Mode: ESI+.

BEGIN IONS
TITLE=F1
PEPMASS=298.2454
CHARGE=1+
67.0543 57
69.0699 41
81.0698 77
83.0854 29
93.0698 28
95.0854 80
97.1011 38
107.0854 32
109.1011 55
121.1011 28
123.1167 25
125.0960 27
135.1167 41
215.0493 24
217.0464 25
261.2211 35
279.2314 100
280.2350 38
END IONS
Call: Composition C18H33O3+; not identified further. What was isolated is the M+1 isotope of that ion. Confidence 0.94. RT 5.9 min.

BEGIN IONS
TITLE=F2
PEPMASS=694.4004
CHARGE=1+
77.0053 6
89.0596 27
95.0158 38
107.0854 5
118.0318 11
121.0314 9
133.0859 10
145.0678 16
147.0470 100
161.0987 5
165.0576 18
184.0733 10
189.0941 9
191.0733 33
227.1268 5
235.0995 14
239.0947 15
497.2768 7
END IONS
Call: Fragments with one fitting formula: 133.0859 C6H13O3+, 89.0596 C4H9O2+. Often a marker: 89.0596 (polyethylene glycol unit); isomers are possible. No confident formula. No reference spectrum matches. RT 7.4 min.

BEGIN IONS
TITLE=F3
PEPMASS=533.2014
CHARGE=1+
57.0702 17 C4H9+
89.0596 32 C4H9O2+
105.0334 100 C7H5O+
121.0646 13 C8H9O+
133.0859 22 C6H13O3+
149.0595 14 C9H9O2+
163.0752 67 C10H11O2+
164.0786 12
165.0913 8 C10H13O2+
197.0119 10
277.2159 12
301.1081 11
362.1270 44
381.1005 14
403.2310 9
412.3110 9
503.1372 25
515.3596 10
END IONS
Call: Tentative composition C27H33O11+. Confidence 0.83. RT 6.7 min.

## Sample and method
Source given for the study: built environment
MS platform: Q Exactive
Method: C18 positive ESI Q Exactive Plus
Surface location: MensRestroom_DoorHandle
Setting: office building
Material: metal surface swab
Extract: 50% ethanol
Dataset: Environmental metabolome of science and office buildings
Keywords: built environment
